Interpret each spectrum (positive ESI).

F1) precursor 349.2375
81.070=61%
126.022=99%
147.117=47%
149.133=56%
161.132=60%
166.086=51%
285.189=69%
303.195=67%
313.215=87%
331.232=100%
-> Likely formula C21H32O4 ([M+H]+, ion C21H33O4+). Estimated probability 0.71. Retention time: 3.6 min.
Fragment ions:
- 81.070 C6H9+
- 147.117 C11H15+
- 149.133 C11H17+
- 161.132 C12H17+
- 303.195 C19H27O3+ loss of C2H6O
- 313.215 C21H29O2+ loss of 2 H2O
Structure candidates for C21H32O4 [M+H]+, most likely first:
- Alfadolone, CC12CC(=O)C3C(CCC4CC(O)CCC43C)C1CCC2C(=O)CO 38%
- CC(=O)C1(O)CCC2C3CCC4CC(O)CCC4(C)C3C(=O)CC21C 10%
- other 52%

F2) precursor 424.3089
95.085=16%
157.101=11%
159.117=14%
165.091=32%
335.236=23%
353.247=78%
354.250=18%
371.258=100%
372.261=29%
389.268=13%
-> Low-mass fragments fit 159.117 C12H15+, 157.101 C12H13+, 95.085 C7H11+. Formula: undetermined. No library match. Retention time: 3.7 min.

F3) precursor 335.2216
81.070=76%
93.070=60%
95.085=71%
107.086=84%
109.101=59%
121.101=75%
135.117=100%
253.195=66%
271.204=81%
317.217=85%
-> Likely formula C20H30O4 ([M+H]+, ion C20H31O4+). Estimated probability 0.82. Retention time: 3.7 min.
Fragment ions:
- 81.070 C6H9+
- 93.070 C7H9+
- 95.085 C7H11+
- 107.086 C8H11+
- 109.101 C8H13+
- 121.101 C9H13+
- 135.117 C10H15+
- 253.195 C19H25+ loss of CH6O4
- 271.204 C19H27O+ loss of CH2O2 + H2O
Structure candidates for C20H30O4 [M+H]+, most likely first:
- CC1(C(=O)O)CCCC2(C)C3CCC4CC3(CCC12)CC4C(=O)O 10%
- CC12CCC3C4(C)CCCC(C)(C(=O)O)C4CCC3(C1)C(O)C2=O 5%
- C=CC1(C)CC(O)C2(CCC3C(C)(C(=O)O)CCCC3(C)C2=O)C1 4%
- CC1(O)C(=O)C23CCC4C(C)(C(=O)O)CCCC4(C)C2CCC1C3 4%
- other 77%

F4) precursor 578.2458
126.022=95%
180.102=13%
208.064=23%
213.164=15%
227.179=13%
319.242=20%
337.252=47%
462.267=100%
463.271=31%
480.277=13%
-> [M+H-H2O]+ of C26H45NO10S2; a weak lead is 3-Sulfocholyltaurine, CC(CCC(=O)NCCS(=O)(=O)O)C1CCC2C3C(O)CC4CC(OS(=O)(=O)O)CCC4(C)C3CC(O)C12C or something close to it. Estimated probability 0.52. Retention time: 3.7 min.
Fragment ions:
- 126.022 C2H8NO3S+
- 180.102 C10H14NO2+
- 208.064 C7H14NO4S+
- 213.164 C16H21+
- 227.179 C17H23+
- 319.242 C24H31+
- 337.252 C24H33O+
- 462.267 C22H40NO9+
- 480.277 C26H42NO5S+ loss of H2O4S
Structure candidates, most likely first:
- 3-Sulfocholyltaurine, CC(CCC(=O)NCCS(=O)(=O)O)C1CCC2C3C(O)CC4CC(OS(=O)(=O)O)CCC4(C)C3CC(O)C12C as [M+H-H2O]+ 20%
- CC(CCC(=O)NCCS(=O)(=O)O)C1CCC2C3C(OS(=O)(=O)O)CC4CC(O)CCC4(C)C3CC(O)C12C as [M+H-H2O]+ 7%
- CC(CCC(=O)NCCS(=O)(=O)O)C1CCC2C3C(O)C=C4CC(OS(=O)(=O)O)CCC4(C)C3CCC12C as [M+H]+ 6%
- other 67%

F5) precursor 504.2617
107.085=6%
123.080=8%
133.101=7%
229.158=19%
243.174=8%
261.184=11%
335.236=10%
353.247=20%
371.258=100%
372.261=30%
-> Composition C24H42NO8S+; not identified further. Some main peaks are unassigned, so the spectrum may be mixed. Retention time: 3.6 min.

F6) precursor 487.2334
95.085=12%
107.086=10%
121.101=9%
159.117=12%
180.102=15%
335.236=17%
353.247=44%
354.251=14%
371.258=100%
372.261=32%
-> Likely formula C24H38O8S ([M+H]+, ion C24H39O8S+). Some main peaks are unassigned, so the spectrum may be mixed. Retention time: 3.7 min.

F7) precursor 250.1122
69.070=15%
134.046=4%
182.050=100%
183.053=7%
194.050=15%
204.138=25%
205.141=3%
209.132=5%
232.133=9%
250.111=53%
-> Tentatively N-(3-methylbut-2-enyl)-2-methylsulfanyl-7H-purin-6-amine, CSc1nc(NCC=C(C)C)c2[nH]cnc2n1 (C11H15N5S, [M+H]+). Class: Imidazopyrimidines. Estimated probability 0.69. Retention time: 3.7 min.
Fragment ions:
- 69.070 C5H9+
- 182.050 C6H8N5S+ loss of C5H8
- 194.050 C7H8N5S+ loss of C4H8
- 204.138 C11H16N4+•
- 250.111 C11H16N5S+ (precursor)
Structure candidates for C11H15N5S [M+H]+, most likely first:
- N-(3-methylbut-2-enyl)-2-methylsulfanyl-7H-purin-6-amine, CSc1nc(NCC=C(C)C)c2[nH]cnc2n1 69%
- other 31%

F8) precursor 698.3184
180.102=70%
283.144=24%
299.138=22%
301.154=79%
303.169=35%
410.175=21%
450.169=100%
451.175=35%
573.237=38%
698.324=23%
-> Likely formula C35H47N5O8S ([M+H]+, ion C35H48N5O8S+). Estimated probability 0.83. Retention time: 3.5 min.
Fragment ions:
- 180.102 C10H14NO2+
- 573.237 C28H37N4O7S+
- 698.324 C35H48N5O8S+ (precursor)

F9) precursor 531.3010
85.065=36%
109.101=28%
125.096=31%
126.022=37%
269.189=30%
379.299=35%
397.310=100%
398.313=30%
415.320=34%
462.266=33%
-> Likely formula C27H46O8S ([M+H]+, ion C27H47O8S+). A better scan would help confirm this. Estimated probability 0.77. Retention time: 3.7 min.
Fragment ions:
- 85.065 C5H9O+
- 109.101 C8H13+
- 125.096 C8H13O+
- 269.189 C19H25O+

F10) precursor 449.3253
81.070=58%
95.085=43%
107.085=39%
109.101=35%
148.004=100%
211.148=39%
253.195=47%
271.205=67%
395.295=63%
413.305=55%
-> Tentative composition C27H45O5+. Estimated probability 0.72. Retention time: 3.6 min.
Fragment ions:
- 81.070 C6H9+
- 95.085 C7H11+
- 107.085 C8H11+
- 109.101 C8H13+
- 211.148 C16H19+
- 271.205 C19H27O+
- 395.295 C27H39O2+ loss of 3 H2O
- 413.305 C27H41O3+ loss of 2 H2O

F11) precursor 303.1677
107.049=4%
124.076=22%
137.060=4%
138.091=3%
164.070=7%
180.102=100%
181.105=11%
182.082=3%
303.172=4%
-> Tentative composition C17H23N2O3+. Estimated probability 0.53. Retention time: 3.6 min.
Fragment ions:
- 107.049 C7H7O+
- 124.076 C7H10NO+
- 137.060 C8H9O2+
- 164.070 C9H10NO2+
- 180.102 C10H14NO2+
- 303.172 C17H23N2O3+ (precursor)

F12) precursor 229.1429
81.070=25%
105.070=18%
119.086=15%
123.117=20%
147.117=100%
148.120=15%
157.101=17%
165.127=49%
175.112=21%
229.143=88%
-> Probably FA 12:2;O2, C12H20O4, as [M+H]+. Estimated probability 0.77. Retention time: 3.6 min.
Fragment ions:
- 81.070 C6H9+
- 105.070 C8H9+
- 119.086 C9H11+
- 123.117 C9H15+
- 147.117 C11H15+ loss of CH6O4
- 157.101 C12H13+ loss of H8O4
- 165.127 C11H17O+ loss of CH2O2 + H2O
- 175.112 C12H15O+ loss of 3 H2O
- 229.143 C12H21O4+ (precursor)

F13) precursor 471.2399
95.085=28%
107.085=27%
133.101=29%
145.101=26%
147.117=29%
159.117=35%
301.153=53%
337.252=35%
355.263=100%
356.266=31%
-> Tentative composition C24H39O7S+. Class: Steroids and steroid derivatives. Estimated probability 0.74. Retention time: 3.7 min.
Fragment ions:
- 95.085 C7H11+
- 107.085 C8H11+
- 133.101 C10H13+
- 145.101 C11H13+
- 147.117 C11H15+
- 159.117 C12H15+

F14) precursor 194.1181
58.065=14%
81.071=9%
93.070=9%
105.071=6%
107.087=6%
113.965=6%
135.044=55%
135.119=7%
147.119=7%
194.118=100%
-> Composition C11H16NO2+; not identified further. A better scan would help confirm this. Estimated probability 0.98. Retention time: 3.7 min.
Fragment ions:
- 58.065 C3H8N+
- 81.071 C6H9+
- 93.070 C7H9+
- 105.071 C8H9+ loss of C3H7NO2
- 135.044 C8H7O2+ loss of C3H9N
- 194.118 C11H16NO2+ (precursor)

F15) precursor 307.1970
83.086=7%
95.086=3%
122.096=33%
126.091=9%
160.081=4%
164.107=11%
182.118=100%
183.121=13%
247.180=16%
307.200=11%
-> Low-mass fragments fit 122.096 C8H12N+, 83.086 C6H11+. Formula: undetermined. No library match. Retention time: 3.6 min.

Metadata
Source: Mus musculus
MS platform: Q-Exactive
Preparation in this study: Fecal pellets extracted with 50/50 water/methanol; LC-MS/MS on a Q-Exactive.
This injection: dose: 8 weeks; material: feces; cage: 2; latitude and longitude as deposited: 32.84 N, 117.26 W; genotype: LDLR knockout; extract: 50/50 water/methanol; treatment: intermittent hypoxia (IHH); setting: In chamber; time: collection 5; medium: high-fat diet
Study: Mouse Fecal Metabolites
